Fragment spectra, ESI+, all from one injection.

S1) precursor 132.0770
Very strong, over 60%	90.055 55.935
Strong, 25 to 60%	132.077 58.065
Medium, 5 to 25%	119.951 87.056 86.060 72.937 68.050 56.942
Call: [M+H]+ of C4H9N3O2, probably Creatine, CN(CC(=O)O)C(=N)N. (p = 0.74). It comes off at 1.7 min.
Peak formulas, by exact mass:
- m/z 58.065 C3H8N+ (loss of CH2N2O2)
- m/z 87.056 C3H7N2O+ (loss of CH3NO)
- m/z 90.055 C3H8NO2+ (loss of CH2N2)
- m/z 132.077 precursor
Chance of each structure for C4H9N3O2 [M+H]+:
- Creatine, CN(CC(=O)O)C(=N)N, p=0.74
- other, p=0.26

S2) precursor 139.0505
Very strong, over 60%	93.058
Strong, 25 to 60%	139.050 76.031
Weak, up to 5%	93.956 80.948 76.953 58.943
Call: Ion C6H7N2O2+, likely [M+H]+ of C6H6N2O2; structure open. It comes off at 1.7 min.

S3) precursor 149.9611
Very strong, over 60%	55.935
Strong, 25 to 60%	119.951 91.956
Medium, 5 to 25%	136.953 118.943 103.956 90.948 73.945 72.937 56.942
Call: Reads as inorganic or metal-containing ion. (p = 0.80). It comes off at 1.8 min.

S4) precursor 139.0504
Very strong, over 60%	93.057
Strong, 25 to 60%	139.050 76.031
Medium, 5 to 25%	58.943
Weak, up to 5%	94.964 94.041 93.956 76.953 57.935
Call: Ion C6H7N2O2+, likely [M+H]+ of C6H6N2O2; structure open. It comes off at 1.8 min.

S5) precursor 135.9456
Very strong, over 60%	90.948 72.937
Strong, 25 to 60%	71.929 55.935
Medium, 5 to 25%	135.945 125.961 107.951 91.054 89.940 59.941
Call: Reads as inorganic or metal-containing ion. (p = 0.80). It comes off at 1.8 min.

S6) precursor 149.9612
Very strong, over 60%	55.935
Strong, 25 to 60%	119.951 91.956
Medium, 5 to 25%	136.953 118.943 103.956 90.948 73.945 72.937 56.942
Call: Reads as inorganic or metal-containing ion. (p = 0.80). It comes off at 1.8 min.

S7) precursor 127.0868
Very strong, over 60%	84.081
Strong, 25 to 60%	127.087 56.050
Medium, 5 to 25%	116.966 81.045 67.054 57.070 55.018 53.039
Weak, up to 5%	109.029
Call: Ion C6H11N2O+, likely [M+H]+ of C6H10N2O; structure open. (p = 0.90). It comes off at 1.8 min.
Peak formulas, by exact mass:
- m/z 53.039 C4H5+ (loss of C2H6N2O)
- m/z 55.018 C3H3O+ (loss of C3H8N2)
- m/z 56.050 C3H6N+ (loss of C3H5NO)
- m/z 57.070 C4H9+ (loss of C2H2N2O)
- m/z 67.054 C5H7+ (loss of CH4N2O)
- m/z 81.045 C4H5N2+ (loss of C2H6O)
- m/z 84.081 C5H10N+ (loss of HNCO)
- m/z 127.087 precursor
Chance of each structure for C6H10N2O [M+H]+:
- C=CC1NC(=O)NC1C (in silico), p=0.14
- 4-ethyl-5,6-dihydro-1H-pyrimidin-2-one, CCC1=NC(=O)NCC1, p=0.10
- 5-ethyl-3,4-dihydro-1H-pyrimidin-2-one, CCC1=CNC(=O)NC1, p=0.06
- 5-ethyl-4-methyl-1,3-oxazol-2-amine, CCc1oc(N)nc1C, p=0.04
- 4-ethyl-5-methyl-1,3-oxazol-2-amine, CCc1nc(N)oc1C, p=0.04
- other, p=0.62

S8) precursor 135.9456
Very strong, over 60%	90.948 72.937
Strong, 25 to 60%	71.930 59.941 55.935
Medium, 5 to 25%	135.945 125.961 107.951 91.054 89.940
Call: Reads as inorganic or metal-containing ion. (p = 0.80). It comes off at 1.8 min.

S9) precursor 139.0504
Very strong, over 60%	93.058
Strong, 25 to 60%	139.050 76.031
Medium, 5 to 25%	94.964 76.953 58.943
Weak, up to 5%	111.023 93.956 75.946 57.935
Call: Ion C6H7N2O2+, likely [M+H]+ of C6H6N2O2; structure open. It comes off at 1.8 min.

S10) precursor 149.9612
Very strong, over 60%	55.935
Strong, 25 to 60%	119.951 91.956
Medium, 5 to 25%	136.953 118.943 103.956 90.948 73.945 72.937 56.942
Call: Reads as inorganic or metal-containing ion. (p = 0.80). It comes off at 1.9 min.

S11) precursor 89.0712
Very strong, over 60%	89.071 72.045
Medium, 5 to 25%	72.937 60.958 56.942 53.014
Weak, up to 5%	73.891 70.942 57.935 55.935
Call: Ion C3H9N2O+, likely [M+H]+ of C3H8N2O; structure open. (p = 0.82). It comes off at 1.9 min.
Peak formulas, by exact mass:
- m/z 72.045 C3H6NO+ (loss of NH3)
- m/z 89.071 precursor
Chance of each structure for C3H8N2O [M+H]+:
- 1,1-Dimethylurea, CN(C)C(N)=O, p=0.15
- ethylurea, CCNC(N)=O, p=0.08
- alaninamide, CC(N)C(N)=O, p=0.06
- beta-alaninamide, NCCC(N)=O, p=0.05
- other, p=0.66

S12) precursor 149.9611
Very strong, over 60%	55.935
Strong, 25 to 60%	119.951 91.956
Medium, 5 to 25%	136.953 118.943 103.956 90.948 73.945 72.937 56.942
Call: Reads as inorganic or metal-containing ion. (p = 0.80). It comes off at 1.9 min.

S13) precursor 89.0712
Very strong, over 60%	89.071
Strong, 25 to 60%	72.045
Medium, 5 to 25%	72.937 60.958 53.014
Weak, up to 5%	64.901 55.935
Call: Ion C3H9N2O+, likely [M+H]+ of C3H8N2O; structure open. (p = 0.81). It comes off at 1.9 min.
Peak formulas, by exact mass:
- m/z 72.045 C3H6NO+ (loss of NH3)
- m/z 89.071 precursor
Chance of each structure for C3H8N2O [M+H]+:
- 1,1-Dimethylurea, CN(C)C(N)=O, p=0.14
- ethylurea, CCNC(N)=O, p=0.08
- alaninamide, CC(N)C(N)=O, p=0.06
- beta-alaninamide, NCCC(N)=O, p=0.05
- other, p=0.67

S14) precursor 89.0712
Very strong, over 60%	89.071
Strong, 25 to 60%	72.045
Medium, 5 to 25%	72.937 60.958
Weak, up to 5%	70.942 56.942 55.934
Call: Ion C3H9N2O+, likely [M+H]+ of C3H8N2O; structure open. (p = 0.82). It comes off at 2.0 min.
Peak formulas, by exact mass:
- m/z 72.045 C3H6NO+ (loss of NH3)
- m/z 89.071 precursor
Chance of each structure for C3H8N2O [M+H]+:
- 1,1-Dimethylurea, CN(C)C(N)=O, p=0.15
- ethylurea, CCNC(N)=O, p=0.08
- alaninamide, CC(N)C(N)=O, p=0.06
- beta-alaninamide, NCCC(N)=O, p=0.05
- other, p=0.66

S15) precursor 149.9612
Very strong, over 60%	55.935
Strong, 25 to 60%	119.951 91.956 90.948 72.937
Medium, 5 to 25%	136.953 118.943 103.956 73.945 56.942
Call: Reads as inorganic or metal-containing ion. (p = 0.80). It comes off at 2.0 min.

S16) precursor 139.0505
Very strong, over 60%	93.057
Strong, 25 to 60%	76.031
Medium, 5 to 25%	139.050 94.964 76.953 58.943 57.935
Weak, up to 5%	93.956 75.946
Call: Ion C6H7N2O2+, likely [M+H]+ of C6H6N2O2; structure open. It comes off at 2.0 min.

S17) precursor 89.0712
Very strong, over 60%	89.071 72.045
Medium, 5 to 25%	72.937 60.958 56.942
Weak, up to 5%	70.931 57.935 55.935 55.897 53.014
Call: Ion C3H9N2O+, likely [M+H]+ of C3H8N2O; structure open. (p = 0.82). It comes off at 2.0 min.
Peak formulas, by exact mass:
- m/z 72.045 C3H6NO+ (loss of NH3)
- m/z 89.071 precursor
Chance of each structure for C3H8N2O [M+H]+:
- 1,1-Dimethylurea, CN(C)C(N)=O, p=0.15
- ethylurea, CCNC(N)=O, p=0.08
- alaninamide, CC(N)C(N)=O, p=0.06
- beta-alaninamide, NCCC(N)=O, p=0.05
- other, p=0.66

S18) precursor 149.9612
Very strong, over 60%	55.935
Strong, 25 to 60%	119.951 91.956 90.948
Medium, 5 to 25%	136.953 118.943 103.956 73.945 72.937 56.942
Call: Reads as inorganic or metal-containing ion. (p = 0.80). It comes off at 2.0 min.

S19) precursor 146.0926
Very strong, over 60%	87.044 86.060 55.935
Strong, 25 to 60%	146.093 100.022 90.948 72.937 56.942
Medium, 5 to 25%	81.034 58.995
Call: Ion C5H12N3O2+, likely [M+H]+ of C5H11N3O2; structure open. It comes off at 2.0 min.

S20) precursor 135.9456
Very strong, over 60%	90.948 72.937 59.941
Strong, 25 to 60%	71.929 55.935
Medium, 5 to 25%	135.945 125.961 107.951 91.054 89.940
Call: Reads as inorganic or metal-containing ion. (p = 0.80). It comes off at 2.1 min.

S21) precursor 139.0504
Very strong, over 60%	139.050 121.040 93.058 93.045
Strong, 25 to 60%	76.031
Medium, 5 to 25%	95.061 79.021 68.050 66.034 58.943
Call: [M+H]+ of C6H6N2O2; best candidate, uncertain: Urocanic acid, O=C(O)C=Cc1cnc[nH]1. (p = 0.59). It comes off at 2.1 min.
Peak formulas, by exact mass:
- m/z 66.034 C4H4N+ (loss of C2H3NO2)
- m/z 68.050 C4H6N+ (loss of C2HNO2)
- m/z 93.045 C5H5N2+ (loss of CH2O2)
- m/z 95.061 C5H7N2+ (loss of CO2)
- m/z 121.040 C6H5N2O+ (loss of H2O)
- m/z 139.050 precursor
Chance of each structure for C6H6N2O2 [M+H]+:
- Urocanic acid, O=C(O)C=Cc1cnc[nH]1, p=0.59
- 2-(1H-pyrimidin-6-ylidene)acetic acid, O=C(O)C=C1C=CN=CN1, p=0.23
- other, p=0.18

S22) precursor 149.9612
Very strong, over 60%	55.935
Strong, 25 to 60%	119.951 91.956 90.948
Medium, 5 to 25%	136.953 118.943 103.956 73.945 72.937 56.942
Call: Reads as inorganic or metal-containing ion. (p = 0.80). It comes off at 2.1 min.

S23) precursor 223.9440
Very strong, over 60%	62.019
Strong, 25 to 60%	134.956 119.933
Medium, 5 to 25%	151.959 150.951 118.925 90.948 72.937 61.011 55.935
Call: Reads as inorganic or metal-containing ion. (p = 0.80). It comes off at 2.1 min.

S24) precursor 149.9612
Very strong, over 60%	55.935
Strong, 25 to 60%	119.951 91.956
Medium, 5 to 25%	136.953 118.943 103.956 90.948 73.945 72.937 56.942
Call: Reads as inorganic or metal-containing ion. (p = 0.80). It comes off at 2.1 min.

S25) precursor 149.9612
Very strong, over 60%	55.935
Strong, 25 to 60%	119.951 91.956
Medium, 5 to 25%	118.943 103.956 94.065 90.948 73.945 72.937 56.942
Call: Reads as inorganic or metal-containing ion. (p = 0.80). It comes off at 2.2 min.

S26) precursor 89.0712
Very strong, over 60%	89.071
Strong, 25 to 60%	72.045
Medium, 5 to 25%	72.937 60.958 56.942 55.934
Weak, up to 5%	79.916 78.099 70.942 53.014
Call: Ion C3H9N2O+, likely [M+H]+ of C3H8N2O; structure open. (p = 0.81). It comes off at 2.2 min.
Peak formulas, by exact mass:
- m/z 72.045 C3H6NO+ (loss of NH3)
- m/z 89.071 precursor
Chance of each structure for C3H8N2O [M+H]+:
- 1,1-Dimethylurea, CN(C)C(N)=O, p=0.15
- ethylurea, CCNC(N)=O, p=0.08
- alaninamide, CC(N)C(N)=O, p=0.06
- beta-alaninamide, NCCC(N)=O, p=0.05
- other, p=0.66

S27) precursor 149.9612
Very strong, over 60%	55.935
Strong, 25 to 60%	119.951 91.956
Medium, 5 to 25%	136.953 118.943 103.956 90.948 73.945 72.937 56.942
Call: Reads as inorganic or metal-containing ion. (p = 0.80). It comes off at 2.3 min.

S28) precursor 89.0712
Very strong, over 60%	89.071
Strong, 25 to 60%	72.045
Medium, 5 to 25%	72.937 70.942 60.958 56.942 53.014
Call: Ion C3H9N2O+, likely [M+H]+ of C3H8N2O; structure open. (p = 0.81). It comes off at 2.3 min.
Peak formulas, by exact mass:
- m/z 72.045 C3H6NO+ (loss of NH3)
- m/z 89.071 precursor
Chance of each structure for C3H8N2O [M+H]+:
- 1,1-Dimethylurea, CN(C)C(N)=O, p=0.15
- ethylurea, CCNC(N)=O, p=0.08
- alaninamide, CC(N)C(N)=O, p=0.06
- beta-alaninamide, NCCC(N)=O, p=0.05
- other, p=0.66

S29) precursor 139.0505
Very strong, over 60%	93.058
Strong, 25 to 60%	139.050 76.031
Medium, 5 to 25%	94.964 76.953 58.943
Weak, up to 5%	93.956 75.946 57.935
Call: Ion C6H7N2O2+, likely [M+H]+ of C6H6N2O2; structure open. It comes off at 2.3 min.

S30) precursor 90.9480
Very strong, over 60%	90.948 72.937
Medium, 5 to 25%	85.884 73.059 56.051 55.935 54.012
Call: Reads as iron adduct ion (FeH3O2+). A better scan would help confirm this. (p = 0.92). It comes off at 2.3 min.

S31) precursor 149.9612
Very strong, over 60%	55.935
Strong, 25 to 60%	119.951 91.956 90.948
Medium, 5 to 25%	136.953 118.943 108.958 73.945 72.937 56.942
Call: Reads as inorganic or metal-containing ion. (p = 0.80). It comes off at 2.3 min.

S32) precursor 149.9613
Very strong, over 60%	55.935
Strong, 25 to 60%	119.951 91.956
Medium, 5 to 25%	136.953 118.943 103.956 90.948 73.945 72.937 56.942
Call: Reads as inorganic or metal-containing ion. (p = 0.80). It comes off at 2.3 min.

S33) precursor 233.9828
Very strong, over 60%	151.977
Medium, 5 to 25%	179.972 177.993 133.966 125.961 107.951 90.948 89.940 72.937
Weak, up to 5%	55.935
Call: Reads as inorganic or metal-containing ion. (p = 0.80). It comes off at 2.4 min.

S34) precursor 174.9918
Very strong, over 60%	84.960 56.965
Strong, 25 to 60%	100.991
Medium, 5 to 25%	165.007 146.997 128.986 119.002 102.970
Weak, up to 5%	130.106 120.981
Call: Reads as calcium adduct ion (CaC4H7O5+). (p = 0.93). It comes off at 2.4 min.

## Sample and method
Species: Mus musculus
MS platform: Orbitrap ID-X
Preparation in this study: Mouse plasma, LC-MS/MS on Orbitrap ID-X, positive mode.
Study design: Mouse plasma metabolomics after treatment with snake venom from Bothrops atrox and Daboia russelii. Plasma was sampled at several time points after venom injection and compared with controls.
Material: plasma
Treatment: Daboia russelii venom
Method: positive mode, Orbitrap ID-X
Time: 24 h
Project: Snake Metabolomics bothrops Daboia
Keywords: Snake Metabolomics
